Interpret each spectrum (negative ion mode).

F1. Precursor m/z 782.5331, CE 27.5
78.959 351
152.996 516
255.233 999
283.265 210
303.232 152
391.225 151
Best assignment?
Likely formula C43H78NO9P ([M-H]-, ion C43H77NO9P-). Likely class: Glycerophospholipids. A better scan would help confirm this.
Peak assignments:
78.959: O3P-
152.996: C3H6O5P-
255.233: C16H31O2-
283.265: C18H35O2-
391.225: C19H36O6P-

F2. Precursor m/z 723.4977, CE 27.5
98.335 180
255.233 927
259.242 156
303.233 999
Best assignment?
Likely formula C41H73O8P ([M-H]-, ion C41H72O8P-). Likely class: Glycerophospholipids.
Peak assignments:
255.233: C16H31O2-
259.242: C19H31-
303.233: C20H31O2-
Chance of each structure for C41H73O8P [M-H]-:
CCCCCC=CCC=CCC=CCC=CCCCC(=O)OC(COC(=O)CCCCCCCCCCCCCCC)COP(=O)(O)OCC (45%)
CCC=CCC=CCC=CCCCCCCCC(=O)OC(COC(=O)CCCCCCCC=CCCCCCCCC)COP(=O)(O)OCC (12%)
none of these (43%)

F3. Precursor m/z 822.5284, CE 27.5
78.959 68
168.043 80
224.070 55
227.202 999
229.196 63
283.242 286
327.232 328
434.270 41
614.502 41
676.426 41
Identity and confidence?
A weak lead: PC 36:6, C44H76NO8P, [M+HCOO]-.
Peak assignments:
78.959: O3P-
168.043: C4H11NO4P-
227.202: C14H27O2-
229.196: C17H25-
327.232: C22H31O2-
434.270: C28H36NO3-

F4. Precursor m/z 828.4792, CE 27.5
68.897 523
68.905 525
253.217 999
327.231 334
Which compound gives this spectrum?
Likely the lipid PE 38:7 (C43H72NO8P, [M-H+HCOONa]-). Another ion of the same compound would help confirm this.
Peak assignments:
253.217: C16H29O2-

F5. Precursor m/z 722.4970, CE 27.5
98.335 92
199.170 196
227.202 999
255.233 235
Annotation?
Likely the lipid PC 28:0 (C36H72NO8P, [M+HCOO]-).
Peak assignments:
199.170: C12H23O2-
227.202: C14H27O2-
255.233: C16H31O2-

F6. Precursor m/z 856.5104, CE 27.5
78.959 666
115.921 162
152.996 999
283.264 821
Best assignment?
Likely the lipid PS 40:6 (C46H78NO10P, [M+Na-2H]-). Another ion of the same compound would help confirm this.
Peak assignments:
78.959: O3P-
283.264: C18H35O2-

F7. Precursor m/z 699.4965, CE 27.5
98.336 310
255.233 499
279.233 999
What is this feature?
Likely formula C39H73O8P ([M-H]-, ion C39H72O8P-). Likely class: Glycerophospholipids.
Peak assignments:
255.233: C16H31O2-
279.233: C18H31O2-
Chance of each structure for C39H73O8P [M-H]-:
CCCCCC=CCC=CCCCCCCCC(=O)OCC(COP(=O)(O)OCC)OC(=O)CCCCCCCCCCCCCCC (30%)
1-palmitoyl-2-linoleoyl-glycero-3-phosphoethanol, CCCCCC=CCC=CCCCCCCCC(=O)OC(COC(=O)CCCCCCCCCCCCCCC)COP(=O)(O)OCC (29%)
CCCCC=CCC=CCCCCCCCC(=O)OC(COC(=O)CCCCCCCCCCCCCCCC)COP(=O)(O)OCC (6%)
CCCCCC=CCC=CCCCCCCCC(=O)OC(COC(=O)C(C)CCCCCCCCCCCCC)COP(=O)(O)OCC (5%)
none of these (30%)

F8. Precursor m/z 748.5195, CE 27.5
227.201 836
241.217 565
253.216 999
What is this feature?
Tentative composition C40H76O10P-.

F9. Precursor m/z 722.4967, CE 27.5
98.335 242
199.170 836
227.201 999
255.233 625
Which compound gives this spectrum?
Likely formula C36H72NO8P ([M+HCOO]-, ion C37H73NO10P-).
Peak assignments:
199.170: C12H23O2-
227.201: C14H27O2-
255.233: C16H31O2-

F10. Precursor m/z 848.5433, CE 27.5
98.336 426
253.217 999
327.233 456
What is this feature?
Likely formula C46H78NO8P ([M+HCOO]-, ion C47H79NO10P-). Likely class: Glycerophospholipids. A better scan would help confirm this.
Peak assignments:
253.217: C16H29O2-
327.233: C22H31O2-

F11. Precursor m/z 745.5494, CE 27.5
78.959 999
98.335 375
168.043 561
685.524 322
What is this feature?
Likely formula C39H77N2O6P ([M+HCOO]-, ion C40H78N2O8P-). Likely class: Sphingolipids.
Peak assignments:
78.959: O3P-
168.043: C4H11NO4P-

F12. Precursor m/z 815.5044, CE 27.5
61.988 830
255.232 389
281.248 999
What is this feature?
Tentative composition C41H77NaO12P-. Likely class: Glycerophospholipids. Another ion of the same compound would help confirm this.
Peak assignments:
255.232: C16H31O2-
281.248: C18H33O2-

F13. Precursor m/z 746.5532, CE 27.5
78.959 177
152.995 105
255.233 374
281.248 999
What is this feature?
Lipid SM 34:2;O2 (C39H77N2O6P, [M+HCOO]-); chains and positions are not fixed. What was isolated is the M+1 isotope of that ion.

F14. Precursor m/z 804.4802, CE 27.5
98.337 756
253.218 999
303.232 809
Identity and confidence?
Tentative composition C42H72NNaO10P-. Another ion of the same compound would help confirm this.
Peak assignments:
253.218: C16H29O2-
303.232: C20H31O2-

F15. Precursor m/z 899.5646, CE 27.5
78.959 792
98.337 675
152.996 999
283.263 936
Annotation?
Tentative composition C48H84O13P-. Likely class: Glycerophospholipids.
Peak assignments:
78.959: O3P-
152.996: C3H6O5P-
283.263: C18H35O2-

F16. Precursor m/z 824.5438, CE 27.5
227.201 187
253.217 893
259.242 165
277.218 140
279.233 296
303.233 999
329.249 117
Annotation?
Likely formula C44H78NO8P ([M+HCOO]-, ion C45H79NO10P-). Likely class: Glycerophospholipids.
Peak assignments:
227.201: C14H27O2-
253.217: C16H29O2-
259.242: C19H31-
277.218: C18H29O2-
279.233: C18H31O2-
303.233: C20H31O2-
329.249: C22H33O2-

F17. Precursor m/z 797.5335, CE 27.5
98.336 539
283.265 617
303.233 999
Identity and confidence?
Likely formula C44H79O10P ([M-H]-, ion C44H78O10P-). Likely class: Glycerophospholipids.
Peak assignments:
283.265: C18H35O2-
303.233: C20H31O2-

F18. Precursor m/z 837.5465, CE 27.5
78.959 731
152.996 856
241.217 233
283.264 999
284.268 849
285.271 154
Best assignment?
Likely the lipid PS 40:5 (C46H80NO10P, [M-H]-). What was isolated is the M+1 isotope of that ion.

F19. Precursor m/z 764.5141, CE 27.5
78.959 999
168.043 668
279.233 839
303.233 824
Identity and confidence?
Likely the lipid PE 38:6 (C43H74NO8P, [M-H]-). What was isolated is the M+2 isotope of that ion.
